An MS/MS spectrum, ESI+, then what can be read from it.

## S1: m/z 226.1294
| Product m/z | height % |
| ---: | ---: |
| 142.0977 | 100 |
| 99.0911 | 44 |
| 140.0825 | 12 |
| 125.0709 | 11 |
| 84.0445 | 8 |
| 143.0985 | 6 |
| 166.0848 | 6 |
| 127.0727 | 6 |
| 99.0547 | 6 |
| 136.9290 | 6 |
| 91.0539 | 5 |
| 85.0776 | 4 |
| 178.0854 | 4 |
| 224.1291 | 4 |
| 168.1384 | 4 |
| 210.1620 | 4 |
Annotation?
Candidate ion formulas, none certain: C9H16N5O2+ 0.50. Small ions: 99.0911 C5H11N2+, 99.0547 C4H7N2O+. Observed at 21 s.

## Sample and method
Species: Homo sapiens
Instrument: maXis
Preparation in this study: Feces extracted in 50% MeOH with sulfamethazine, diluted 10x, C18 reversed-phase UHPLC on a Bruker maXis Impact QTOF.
Extract: 50% methanol
Material: feces
Method: C18 RP-UHPLC, Bruker maXis Impact
Treatment: with buffer
Clinical group: HIV infection with opioid and methamphetamine addiction
Project: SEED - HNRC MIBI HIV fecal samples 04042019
